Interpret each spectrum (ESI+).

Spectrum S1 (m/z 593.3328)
285.160 : 65 (C17H21N2O2+), 343.165 : 399 (C19H23N2O4+), 344.173 : 999 (C19H24N2O4+•), 468.249 : 119 (C26H34N3O5+), 469.257 : 62, 593.333 : 168 (precursor)
Ion C33H45N4O6+, likely [M+H]+ of C33H44N4O6; structure open. Retention 3.8 min.
Chance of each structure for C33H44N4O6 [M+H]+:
0.16 CCC1=C(C)C(Cc2[nH]c(C=C3N=C(CC4NC(=O)C(C)C4CC)C(C)=C3CCC(=O)O)c(CCC(=O)O)c2C)NC1=O (in silico)
0.84 other

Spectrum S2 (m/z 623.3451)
70.958 : 53, 78.946 : 57, 83.086 : 65 (C6H11+), 84.954 : 52, 299.139 : 950 (C17H19N2O3+), 343.164 : 208 (C19H23N2O4+), 373.176 : 660 (C20H25N2O5+), 375.179 : 76, 466.234 : 999 (C26H32N3O5+), 498.260 : 88 (C27H36N3O6+), 499.269 : 157 (C29H39O7+), 524.797 : 60, 591.318 : 223 (C33H43N4O6+ (CH4O lost))
Ion C34H47N4O7+, likely [M+H]+ of C34H46N4O7; structure open. This scan alone may not settle the call. Retention 3.9 min.

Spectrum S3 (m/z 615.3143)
121.065 : 90 (C8H9O+), 146.058 : 97 (C7H9NNaO+), 148.073 : 275 (C7H11NNaO+), 189.076 : 99 (C8H13O5+), 190.084 : 363 (C9H13NNaO2+), 202.084 : 999 (C10H13NNaO2+), 203.034 : 110 (C11H7O4+), 279.147 : 125 (C16H20N2NaO+), 307.140 : 100 (C14H19N4O4+), 313.151 : 249, 315.167 : 133, 321.157 : 85 (C18H22N2NaO2+), 322.163 : 102 (C15H22N4O4+•), 325.071 : 91 (C18H13O6+), 325.153 : 278 (C17H22N2NaO3+), 365.148 : 211 (C21H21N2O4+), 366.154 : 412, 367.157 : 141, 490.234 : 192, 491.238 : 148 (C26H34N3NaO5+•), 492.244 : 96, 615.316 : 414 (precursor)
[M+Na]+ of C33H44N4O6; best candidate, uncertain: Urobilinogen, CCC1=C(C)C(Cc2[nH]c(Cc3[nH]c(CC4NC(=O)C(C)=C4CC)c(C)c3CCC(=O)O)c(CCC(=O)O)c2C)NC1=O. Retention 3.9 min.
Chance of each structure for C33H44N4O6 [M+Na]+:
0.62 Urobilinogen, CCC1=C(C)C(Cc2[nH]c(Cc3[nH]c(CC4NC(=O)C(C)=C4CC)c(C)c3CCC(=O)O)c(CCC(=O)O)c2C)NC1=O
0.04 CCC1=C(C)C(Cc2[nH]c(Cc3[nH]c(CC4NC(=O)C(CC)=C4C)c(C)c3CCC(=O)O)c(CCC(=O)O)c2C)NC1=O
0.34 other

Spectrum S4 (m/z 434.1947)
91.865 : 78, 91.869 : 99, 93.070 : 128 (C7H9+), 102.055 : 106 (C4H8NO2+), 107.049 : 597 (C7H7O+), 121.028 : 90 (C7H5O2+), 121.065 : 983 (C8H9O+), 133.065 : 282 (C9H9O+), 147.044 : 154 (C9H7O2+), 148.060 : 366 (C5H10NO4+), 185.060 : 386 (C12H9O2+), 233.097 : 79 (C17H13O+), 237.091 : 563 (C16H13O2+), 254.200 : 148, 261.091 : 999 (C18H13O2+), 271.096 : 262 (C16H15O4+), 271.205 : 106, 272.208 : 172, 279.101 : 406 (C18H15O3+), 297.114 : 113 (C21H15NO+•), 415.343 : 96, 434.198 : 804 (precursor)
Ion formula probably C26H28NO5+. Retention 3.9 min.

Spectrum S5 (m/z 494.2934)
396.326 : 999 (C27H42NO+ (H2O4S lost)), 412.322 : 47 (C27H42NO2+ (H2O3S lost)), 414.336 : 535 (C27H44NO2+ (SO3 lost)), 494.293 : 745 (precursor)
Ion C27H44NO5S+, likely [M+H]+ of C27H43NO5S; structure open. Retention 3.9 min.

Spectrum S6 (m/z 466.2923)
55.055 : 25 (C4H7+), 67.055 : 46 (C5H7+), 69.070 : 26 (C5H9+), 81.070 : 45 (C6H9+), 83.086 : 27 (C6H11+), 91.054 : 27 (C7H7+), 91.868 : 28, 93.070 : 35 (C7H9+), 95.060 : 65 (C5H7N2+), 95.085 : 37 (C7H11+), 105.070 : 22 (C8H9+), 107.085 : 22 (C8H11+), 110.071 : 400 (C5H8N3+), 112.087 : 54 (C5H10N3+), 121.064 : 25 (C8H9O+), 136.061 : 22 (C4H10NO4+), 154.097 : 78 (C7H12N3O+), 156.077 : 186 (C6H10N3O2+), 301.106 : 28, 420.286 : 246 (C23H38N3O4+ (CH2O2 lost)), 422.302 : 23, 466.290 : 999 (precursor)
Ion formula probably C24H40N3O6+. Retention 3.9 min.

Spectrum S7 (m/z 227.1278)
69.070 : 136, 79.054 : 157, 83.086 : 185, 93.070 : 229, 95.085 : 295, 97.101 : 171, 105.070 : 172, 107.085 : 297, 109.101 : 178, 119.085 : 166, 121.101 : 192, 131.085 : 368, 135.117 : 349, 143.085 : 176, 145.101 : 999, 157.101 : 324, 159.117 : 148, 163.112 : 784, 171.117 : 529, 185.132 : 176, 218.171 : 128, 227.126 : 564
Losses from the precursor: CH2O2 + H2O to 163.112, C5H8O4 to 95.085. Fragments with one fitting formula: 163.112 C11H15O+, 159.117 C12H15+, 119.085 C9H11+, 109.101 C8H13+, 107.085 C8H11+, 105.070 C8H9+, 97.101 C7H13+, 95.085 C7H11+, 93.070 C7H9+, 83.086 C6H11+, 79.054 C6H7+, 69.070 C5H9+. Retention 3.9 min.

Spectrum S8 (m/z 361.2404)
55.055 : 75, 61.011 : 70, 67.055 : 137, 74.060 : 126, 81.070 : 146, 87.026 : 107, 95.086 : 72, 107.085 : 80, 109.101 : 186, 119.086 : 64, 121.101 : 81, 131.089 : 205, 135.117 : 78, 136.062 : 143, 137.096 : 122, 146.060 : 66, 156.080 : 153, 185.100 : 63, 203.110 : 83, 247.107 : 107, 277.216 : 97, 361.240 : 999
Fragments with one fitting formula: 156.080 C11H10N+, 137.096 C9H13O+, 136.062 C5H6N5+, 119.086 C9H11+, 109.101 C8H13+, 107.085 C8H11+, 95.086 C7H11+, 81.070 C6H9+, 74.060 C3H8NO+, 67.055 C5H7+, 55.055 C4H7+. Retention 4.0 min.

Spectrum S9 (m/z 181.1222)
67.055 : 51 (C5H7+), 71.049 : 59 (C4H7O+), 73.011 : 42, 79.054 : 75 (C6H7+), 81.070 : 80 (C6H9+), 83.049 : 69 (C5H7O+ (C6H10O lost)), 85.029 : 926 (C4H5O2+ (C7H12 lost)), 93.070 : 181 (C7H9+ (C4H8O2 lost)), 95.049 : 60 (C6H7O+ (C5H10O lost)), 95.086 : 99 (C7H11+ (C4H6O2 lost)), 99.044 : 142 (C5H7O2+ (C6H10 lost)), 107.086 : 94 (C8H11+ (C3H6O2 lost)), 119.016 : 253, 119.085 : 48 (C9H11+ (C2H6O2 lost)), 121.101 : 200, 123.080 : 57 (C8H11O+ (C3H6O lost)), 135.117 : 180, 137.060 : 57 (C8H9O2+ (C3H8 lost)), 139.112 : 90 (C9H15O+ (C2H2O lost)), 145.101 : 98 (C11H13+ (2 H2O lost)), 163.112 : 192 (C11H15O+ (H2O lost)), 181.122 : 999 (precursor)
Ion formula C11H17O2+; adduct and structure open. This scan alone may not settle the call. Retention 4.0 min.

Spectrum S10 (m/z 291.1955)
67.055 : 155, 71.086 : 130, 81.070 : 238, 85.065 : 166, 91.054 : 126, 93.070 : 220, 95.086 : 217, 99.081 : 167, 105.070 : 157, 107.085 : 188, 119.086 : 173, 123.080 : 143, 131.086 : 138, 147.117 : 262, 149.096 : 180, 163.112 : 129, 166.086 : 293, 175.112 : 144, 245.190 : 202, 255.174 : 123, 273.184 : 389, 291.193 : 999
Losses from the precursor: H2O to 273.184, 2 H2O to 255.174, CH2O2 to 245.190. Fragments with one fitting formula: 163.112 C11H15O+, 149.096 C10H13O+, 131.086 C10H11+, 123.080 C8H11O+, 119.086 C9H11+, 107.085 C8H11+, 105.070 C8H9+, 99.081 C6H11O+, 95.086 C7H11+, 93.070 C7H9+, 91.054 C7H7+, 85.065 C5H9O+, 81.070 C6H9+, 71.086 C5H11+, 67.055 C5H7+. Retention 4.0 min.

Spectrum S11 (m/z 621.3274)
299.138 : 110 (C17H19N2O3+), 301.153 : 54, 333.183 : 101 (C21H23N3O+•), 346.191 : 176 (C22H24N3O+), 348.207 : 181 (C22H26N3O+), 357.146 : 47, 358.152 : 52, 373.176 : 999 (C20H25N2O5+), 392.196 : 62 (C23H26N3O3+), 405.205 : 43 (C26H29O4+), 406.212 : 115 (C24H28N3O3+), 421.236 : 111 (C27H33O4+), 464.218 : 565 (C26H30N3O5+), 465.224 : 238, 466.234 : 70 (C26H32N3O5+), 496.240 : 52, 589.301 : 193 (C33H41N4O6+ (CH4O lost))
Ion formula probably C34H45N4O7+. Retention 4.0 min.

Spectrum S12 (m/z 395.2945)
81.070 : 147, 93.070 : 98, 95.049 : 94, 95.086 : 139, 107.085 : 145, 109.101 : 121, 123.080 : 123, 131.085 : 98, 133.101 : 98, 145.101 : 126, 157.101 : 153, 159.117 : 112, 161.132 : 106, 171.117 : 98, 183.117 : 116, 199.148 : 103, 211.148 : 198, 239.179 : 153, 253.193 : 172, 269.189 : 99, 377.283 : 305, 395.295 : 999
Fragments with one fitting formula: 161.132 C12H17+, 159.117 C12H15+, 157.101 C12H13+, 145.101 C11H13+, 131.085 C10H11+, 123.080 C8H11O+, 109.101 C8H13+, 107.085 C8H11+, 95.086 C7H11+, 95.049 C6H7O+, 93.070 C7H9+, 81.070 C6H9+. Retention 4.0 min.

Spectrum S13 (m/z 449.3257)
81.070 : 94 (C6H9+), 95.086 : 138 (C7H11+), 107.086 : 208 (C8H11+), 109.101 : 144 (C8H13+), 119.086 : 90 (C9H11+), 121.101 : 102, 123.080 : 90 (C8H11O+), 133.101 : 118, 136.062 : 999, 137.066 : 214, 145.101 : 133 (C11H13+), 147.117 : 105, 157.101 : 73 (C12H13+), 159.117 : 132 (C12H15+), 253.196 : 265, 255.212 : 78, 271.205 : 389 (C19H27O+), 287.200 : 187 (C19H27O2+), 289.216 : 129 (C19H29O2+), 395.292 : 204, 413.305 : 200 (C27H41O3+ (2 H2O lost)), 431.316 : 153 (C27H43O4+ (H2O lost))
Ion formula C27H45O5+; adduct and structure open. Another ion of the same compound would help confirm this. Retention 4.0 min.

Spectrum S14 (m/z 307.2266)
55.055 : 224 (C4H7+), 67.055 : 266 (C5H7+), 69.070 : 516 (C5H9+), 79.054 : 221 (C6H7+), 81.070 : 468 (C6H9+), 83.086 : 332 (C6H11+), 91.054 : 236 (C7H7+), 93.070 : 315 (C7H9+), 95.086 : 382 (C7H11+), 105.070 : 293 (C8H9+), 107.049 : 378 (C7H7O+), 119.086 : 354 (C9H11+), 123.080 : 248 (C8H11O+), 133.101 : 220, 145.101 : 254 (C11H13+), 149.096 : 242 (C10H13O+), 159.116 : 251 (C12H15+), 163.111 : 377 (C11H15O+), 219.138 : 225 (C14H19O2+ (C5H12O lost)), 275.201 : 458, 289.180 : 536, 307.227 : 999 (precursor)
Ion formula C19H31O3+; adduct and structure open. Retention 4.0 min.
Chance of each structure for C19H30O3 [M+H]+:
0.10 CCC=CCC1C(=O)C=CC1CCCCCCCC(=O)OC
0.90 other

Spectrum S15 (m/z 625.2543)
121.065 : 759 (C8H9O+), 136.076 : 61 (C8H10NO+), 137.060 : 144 (C8H9O2+), 164.071 : 94 (C9H10NO2+), 201.054 : 999 (C12H9O3+), 265.086 : 140 (C17H13O3+), 282.089 : 202 (C17H14O4+•), 291.065 : 88 (C18H11O4+), 297.112 : 215 (C18H17O4+), 323.091 : 499 (C19H15O5+), 325.107 : 52 (C19H17O5+), 353.101 : 79 (C20H17O6+), 364.119 : 144 (C21H18NO5+), 460.175 : 361 (C27H26NO6+), 488.170 : 338 (C28H26NO7+)
Tentatively Cannabisin D, COc1cc(C2c3cc(O)c(OC)cc3C=C(C(=O)NCCc3ccc(O)cc3)C2C(=O)NCCc2ccc(O)cc2)ccc1O or a related isomer (C36H36N2O8, [M+H]+). Retention 4.0 min.
Chance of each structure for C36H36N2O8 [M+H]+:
0.32 Cannabisin D, COc1cc(C2c3cc(O)c(OC)cc3C=C(C(=O)NCCc3ccc(O)cc3)C2C(=O)NCCc2ccc(O)cc2)ccc1O
0.08 COc1cc(C2c3cc(O)c(OC)cc3C(=CC(=O)NCCc3ccc(O)cc3)C2C(=O)NCCc2ccc(O)cc2)ccc1O
0.06 Grossamide or its isomer, COc1cc(C2Oc3c(OC)cc(C=CC(=O)NCCc4ccc(O)cc4)cc3C2C(=O)NCCc2ccc(O)cc2)ccc1O
0.03 Heliotropamide, COc1cc(C=C2C(=O)N(CCc3ccc(O)cc3)C(c3ccc(O)c(OC)c3)C2C(=O)NCCc2ccc(O)cc2)ccc1O
0.03 COc1cc(C=C(C(=O)NCCc2ccc(O)cc2)C(=Cc2ccc(O)c(OC)c2)C(=O)NCCc2ccc(O)cc2)ccc1O
0.48 other

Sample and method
Source given for the study: environmental samples
MS platform: Q Exactive
Method: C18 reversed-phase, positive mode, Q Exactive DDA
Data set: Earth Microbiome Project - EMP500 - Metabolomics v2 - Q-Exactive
